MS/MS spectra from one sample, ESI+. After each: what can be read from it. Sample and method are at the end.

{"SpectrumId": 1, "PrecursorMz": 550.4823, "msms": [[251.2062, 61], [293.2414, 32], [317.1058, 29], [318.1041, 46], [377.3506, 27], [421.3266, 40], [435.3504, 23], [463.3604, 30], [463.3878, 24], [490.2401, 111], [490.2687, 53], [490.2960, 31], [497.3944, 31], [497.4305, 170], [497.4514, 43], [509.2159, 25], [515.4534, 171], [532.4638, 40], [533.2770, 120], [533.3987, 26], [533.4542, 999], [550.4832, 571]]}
Ion C34H64NO4+, likely [M+NH4]+ of C34H60O4; structure open. Likely class: Fatty Acyls. A better scan would help confirm this. Estimated probability 0.85. RT 3.5 min.
Fragment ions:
- 550.4832 = C34H64NO4+ precursor
- 533.4542 = C34H61O4+ loss of NH3

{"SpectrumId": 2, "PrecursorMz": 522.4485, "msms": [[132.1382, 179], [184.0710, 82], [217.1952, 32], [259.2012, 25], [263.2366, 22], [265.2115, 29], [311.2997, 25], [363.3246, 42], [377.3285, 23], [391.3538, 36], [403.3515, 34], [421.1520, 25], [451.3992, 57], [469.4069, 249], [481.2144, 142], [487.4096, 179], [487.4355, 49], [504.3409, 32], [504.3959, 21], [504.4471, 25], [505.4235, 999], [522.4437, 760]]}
Precursor loses NH3 to 505.4235, H2O + NH3 to 487.4096. Small ions: 132.1382 C7H18NO+. No confident formula. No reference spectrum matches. RT 3.2 min.

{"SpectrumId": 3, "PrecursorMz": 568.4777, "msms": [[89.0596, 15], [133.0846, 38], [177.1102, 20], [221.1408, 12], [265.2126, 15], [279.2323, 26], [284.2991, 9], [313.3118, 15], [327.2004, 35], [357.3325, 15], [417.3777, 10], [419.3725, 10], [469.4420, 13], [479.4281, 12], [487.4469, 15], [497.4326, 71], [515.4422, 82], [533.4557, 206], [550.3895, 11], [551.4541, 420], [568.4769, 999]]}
Best ion formula, uncertain: C30H66NO8+. The call may need more than this one scan. RT 3.4 min.

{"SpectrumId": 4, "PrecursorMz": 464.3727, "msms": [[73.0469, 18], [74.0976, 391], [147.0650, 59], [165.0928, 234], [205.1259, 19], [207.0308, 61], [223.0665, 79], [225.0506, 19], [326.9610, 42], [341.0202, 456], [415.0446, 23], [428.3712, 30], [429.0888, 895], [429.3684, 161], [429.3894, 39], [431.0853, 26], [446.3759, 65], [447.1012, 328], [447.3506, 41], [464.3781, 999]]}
Likely siloxane background ion. Estimated probability 0.95. RT 3.5 min.

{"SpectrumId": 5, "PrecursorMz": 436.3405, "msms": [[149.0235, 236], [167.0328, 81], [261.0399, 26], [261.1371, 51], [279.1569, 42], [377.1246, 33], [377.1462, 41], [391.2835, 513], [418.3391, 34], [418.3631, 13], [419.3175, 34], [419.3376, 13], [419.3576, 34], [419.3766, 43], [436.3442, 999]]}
Tentatively Diisononyl phthalate, CC(C)CCCCCCOC(=O)c1ccccc1C(=O)OCCCCCCC(C)C or a related isomer (C26H42O4, [M+NH4]+). Likely class: Benzene and substituted derivatives. A better scan would help confirm this. Estimated probability 0.68. RT 3.3 min.
Fragment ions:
- 436.3442 = C26H46NO4+ precursor
- 391.2835 = C24H39O4+ loss of C2H7N
- 167.0328 = C8H7O4+
- 149.0235 = C8H5O3+
Candidates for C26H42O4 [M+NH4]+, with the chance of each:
- Diisononyl phthalate, CC(C)CCCCCCOC(=O)c1ccccc1C(=O)OCCCCCCC(C)C (68%)
- Bis(3,5,5-trimethylhexyl) phthalate, CC(CCOC(=O)c1ccccc1C(=O)OCCC(C)CC(C)(C)C)CC(C)(C)C (5%)
- Dinonyl phthalate, CCCCCCCCCOC(=O)c1ccccc1C(=O)OCCCCCCCCC (3%)
- other (24%)

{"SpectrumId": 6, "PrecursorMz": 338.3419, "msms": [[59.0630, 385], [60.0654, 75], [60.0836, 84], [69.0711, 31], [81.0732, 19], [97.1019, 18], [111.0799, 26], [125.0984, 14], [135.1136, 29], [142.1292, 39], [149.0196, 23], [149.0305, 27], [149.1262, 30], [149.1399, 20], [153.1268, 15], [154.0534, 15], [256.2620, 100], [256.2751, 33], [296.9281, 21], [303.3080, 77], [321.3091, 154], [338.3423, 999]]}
Ion formula C22H44NO+; adduct and structure open. A better scan would help confirm this. RT 3.3 min.

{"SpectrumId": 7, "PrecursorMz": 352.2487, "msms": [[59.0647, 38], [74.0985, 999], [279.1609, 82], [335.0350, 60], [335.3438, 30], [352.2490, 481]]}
Best ion formula, uncertain: C20H34NO4+. A better scan would help confirm this. RT 3.3 min.

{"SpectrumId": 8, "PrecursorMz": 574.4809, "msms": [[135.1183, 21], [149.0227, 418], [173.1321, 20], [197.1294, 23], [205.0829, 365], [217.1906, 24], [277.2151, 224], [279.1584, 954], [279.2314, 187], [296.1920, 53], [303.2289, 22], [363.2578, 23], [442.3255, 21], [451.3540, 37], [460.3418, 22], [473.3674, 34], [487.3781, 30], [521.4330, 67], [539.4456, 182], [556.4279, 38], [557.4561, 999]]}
Best ion formula, uncertain: C36H64NO4+. Estimated probability 0.65. RT 3.5 min.
Fragment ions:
- 557.4561 = C36H61O4+ loss of NH3
- 539.4456 = C36H59O3+ loss of H2O + NH3
- 521.4330 = C36H57O2+ loss of 2 H2O + NH3
- 279.2314 = C18H31O2+
- 279.1584 = C16H23O4+
- 277.2151 = C18H29O2+
- 149.0227 = C8H5O3+

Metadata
Method: reversed-phase LC-MS positive mode QTOF
Run type: pooled QC
Dataset: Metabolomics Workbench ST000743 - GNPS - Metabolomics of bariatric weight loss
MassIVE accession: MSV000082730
